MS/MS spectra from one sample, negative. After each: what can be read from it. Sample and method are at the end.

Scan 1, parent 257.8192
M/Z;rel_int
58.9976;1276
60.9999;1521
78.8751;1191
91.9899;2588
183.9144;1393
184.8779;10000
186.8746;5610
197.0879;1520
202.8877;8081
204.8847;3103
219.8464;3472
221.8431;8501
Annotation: Reads as inorganic or metal-containing ion. Confidence 0.80. tR 29.2 min. Energy setting: 53.

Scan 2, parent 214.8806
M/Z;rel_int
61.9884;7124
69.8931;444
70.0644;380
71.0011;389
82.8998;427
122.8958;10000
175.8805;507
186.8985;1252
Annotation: Reads as inorganic or metal-containing ion. Confidence 0.80. tR 29.4 min. Energy setting: 53.

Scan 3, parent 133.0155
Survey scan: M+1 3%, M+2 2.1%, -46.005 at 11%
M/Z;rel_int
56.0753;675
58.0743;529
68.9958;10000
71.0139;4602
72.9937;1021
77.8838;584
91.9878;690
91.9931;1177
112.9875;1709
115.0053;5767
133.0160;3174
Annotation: Best ion formula, uncertain: C5HN4O-. A better scan would help confirm this. tR 29.3 min. Energy setting: 53.

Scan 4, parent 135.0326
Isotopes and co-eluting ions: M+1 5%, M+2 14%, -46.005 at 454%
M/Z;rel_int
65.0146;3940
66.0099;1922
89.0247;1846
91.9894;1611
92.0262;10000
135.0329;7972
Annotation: Losses from the precursor: HNCO to 92.0262. No confident formula. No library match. tR 29.1 min. Energy setting: 53.

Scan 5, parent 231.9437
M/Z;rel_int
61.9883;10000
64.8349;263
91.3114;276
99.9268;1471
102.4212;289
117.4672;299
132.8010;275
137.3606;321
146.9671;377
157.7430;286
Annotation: Reads as inorganic or metal-containing ion. A better scan would help confirm this. Confidence 0.78. The spectrum may be mixed. tR 29.2 min. Energy setting: 53.

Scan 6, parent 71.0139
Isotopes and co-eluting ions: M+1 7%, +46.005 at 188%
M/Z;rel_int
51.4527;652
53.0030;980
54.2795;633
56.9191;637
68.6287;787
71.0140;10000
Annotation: Composition C3H3O2-; not identified further. tR 29.4 min. Energy setting: 53.

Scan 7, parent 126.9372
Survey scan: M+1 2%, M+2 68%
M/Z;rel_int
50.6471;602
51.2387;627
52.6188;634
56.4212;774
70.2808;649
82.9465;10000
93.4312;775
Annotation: Reads as inorganic or metal-containing ion. A better scan would help confirm this. Confidence 0.78. tR 29.7 min. Energy setting: 53.

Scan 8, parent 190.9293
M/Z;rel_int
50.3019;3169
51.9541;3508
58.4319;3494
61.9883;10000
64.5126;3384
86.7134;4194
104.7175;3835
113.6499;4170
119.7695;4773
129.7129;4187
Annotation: Reads as inorganic or metal-containing ion. A better scan would help confirm this. Confidence 0.78. The spectrum may be mixed. tR 29.2 min. Energy setting: 53.

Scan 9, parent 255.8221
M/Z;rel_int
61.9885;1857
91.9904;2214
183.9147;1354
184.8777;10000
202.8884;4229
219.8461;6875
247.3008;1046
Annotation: Reads as inorganic or metal-containing ion. Confidence 0.80. tR 29.6 min. Energy setting: 53.

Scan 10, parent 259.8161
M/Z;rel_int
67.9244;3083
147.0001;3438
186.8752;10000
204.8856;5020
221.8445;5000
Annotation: Reads as inorganic or metal-containing ion. Confidence 0.65. tR 29.1 min. Energy setting: 53.

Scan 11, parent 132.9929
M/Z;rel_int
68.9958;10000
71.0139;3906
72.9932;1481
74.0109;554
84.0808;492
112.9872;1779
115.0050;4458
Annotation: Low-mass fragments fit 71.0139 C3H3O2-. No confident formula. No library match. The spectrum may be mixed. tR 29.4 min. Energy setting: 53.

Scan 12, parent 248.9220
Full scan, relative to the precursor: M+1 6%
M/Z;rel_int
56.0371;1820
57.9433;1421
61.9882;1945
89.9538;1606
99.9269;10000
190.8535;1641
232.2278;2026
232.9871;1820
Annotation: Reads as inorganic or metal-containing ion. Confidence 0.80. tR 29.7 min. Energy setting: 53.

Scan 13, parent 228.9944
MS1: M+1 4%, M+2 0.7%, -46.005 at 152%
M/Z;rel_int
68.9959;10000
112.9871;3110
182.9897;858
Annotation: Best ion formula, uncertain: C4H3F6O4-. Confidence 0.84. tR 29.3 min. Energy setting: 53.
Peaks: 68.9959 CF3-; 182.9897 C3HF6O2-

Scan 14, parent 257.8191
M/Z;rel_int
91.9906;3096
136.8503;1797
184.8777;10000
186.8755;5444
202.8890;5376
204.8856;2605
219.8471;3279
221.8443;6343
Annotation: Reads as inorganic or metal-containing ion. Confidence 0.80. tR 29.6 min. Energy setting: 53.

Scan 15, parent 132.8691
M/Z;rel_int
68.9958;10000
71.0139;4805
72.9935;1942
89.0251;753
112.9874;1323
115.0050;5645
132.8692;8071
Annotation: No confident formula. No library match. The spectrum may be mixed. tR 29.5 min. Energy setting: 53.

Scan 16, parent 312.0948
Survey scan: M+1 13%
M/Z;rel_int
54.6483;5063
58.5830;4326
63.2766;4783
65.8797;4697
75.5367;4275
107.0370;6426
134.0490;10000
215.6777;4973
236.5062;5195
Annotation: Likely Adenosine, Nc1ncnc2c1ncn2C1OC(CO)C(O)C1O or a close isomer (C10H13N5O4, [M+HCOO]-). Much of the strong signal is not assigned to this ion. tR 29.7 min. Energy setting: 53.

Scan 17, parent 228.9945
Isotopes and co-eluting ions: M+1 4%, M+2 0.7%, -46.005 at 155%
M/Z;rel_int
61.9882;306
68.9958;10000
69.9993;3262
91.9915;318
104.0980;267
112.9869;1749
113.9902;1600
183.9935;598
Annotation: Best ion formula, uncertain: C4H3F6O4-. A better scan would help confirm this. Confidence 0.80. tR 29.3 min. Energy setting: 53.
Peaks: 68.9958 CF3-

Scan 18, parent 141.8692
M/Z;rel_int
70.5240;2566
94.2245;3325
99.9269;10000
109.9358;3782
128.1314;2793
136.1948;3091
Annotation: Reads as inorganic or metal-containing ion. A better scan would help confirm this. Confidence 0.78. tR 29.4 min. Energy setting: 53.

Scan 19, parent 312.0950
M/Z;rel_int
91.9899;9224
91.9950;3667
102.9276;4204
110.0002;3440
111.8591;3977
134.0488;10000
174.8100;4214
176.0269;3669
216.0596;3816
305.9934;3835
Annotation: Tentatively Adenosine, Nc1ncnc2c1ncn2C1OC(CO)C(O)C1O (C10H13N5O4, [M+HCOO]-). Much of the strong signal is not assigned to this ion. tR 29.1 min. Energy setting: 53.

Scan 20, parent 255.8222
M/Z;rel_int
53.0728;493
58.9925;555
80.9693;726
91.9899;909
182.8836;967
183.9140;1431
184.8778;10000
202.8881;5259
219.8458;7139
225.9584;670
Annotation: Reads as inorganic or metal-containing ion. Confidence 0.80. tR 29.2 min. Energy setting: 53.

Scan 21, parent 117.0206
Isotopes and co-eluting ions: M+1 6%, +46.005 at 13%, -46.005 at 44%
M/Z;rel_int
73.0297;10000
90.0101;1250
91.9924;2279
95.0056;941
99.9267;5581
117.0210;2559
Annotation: Reads as inorganic or metal-containing ion. A better scan would help confirm this. Confidence 0.78. tR 29.7 min. Energy setting: 53.

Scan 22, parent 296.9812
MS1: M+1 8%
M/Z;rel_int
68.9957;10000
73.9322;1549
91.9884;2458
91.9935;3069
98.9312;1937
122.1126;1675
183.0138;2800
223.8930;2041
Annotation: Best ion formula, uncertain: C5H4F6NaO6-. Another ion of the same compound would help confirm this. Much of the strong signal is not assigned to this ion. tR 29.5 min. Energy setting: 53.

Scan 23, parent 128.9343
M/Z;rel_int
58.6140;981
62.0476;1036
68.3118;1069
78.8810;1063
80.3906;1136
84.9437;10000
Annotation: Reads as inorganic or metal-containing ion. A better scan would help confirm this. Confidence 0.78. tR 29.4 min. Energy setting: 53.

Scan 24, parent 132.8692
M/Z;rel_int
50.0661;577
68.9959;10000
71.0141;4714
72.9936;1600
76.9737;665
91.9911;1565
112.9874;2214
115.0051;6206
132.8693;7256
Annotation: No confident formula. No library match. The spectrum may be mixed. tR 29.1 min. Energy setting: 53.

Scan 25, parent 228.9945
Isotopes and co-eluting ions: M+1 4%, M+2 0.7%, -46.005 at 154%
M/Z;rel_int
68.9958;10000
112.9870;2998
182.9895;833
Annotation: Best ion formula, uncertain: C4H3F6O4-. Confidence 0.84. tR 29.6 min. Energy setting: 53.
Peaks: 68.9958 CF3-; 182.9895 C3HF6O2-

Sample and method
Source: Mus musculus
Instrument: Thermo Q Exactive Orbitrap
Preparation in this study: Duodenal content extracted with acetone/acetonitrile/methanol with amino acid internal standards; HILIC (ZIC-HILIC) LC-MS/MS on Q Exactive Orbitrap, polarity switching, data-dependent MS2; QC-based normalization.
This injection: treatment: intracerebroventricular leptin; material: duodenum intestinal content; time: 4 h after injection; dose: 3 µg per mouse; sample source: Intestinal content
Data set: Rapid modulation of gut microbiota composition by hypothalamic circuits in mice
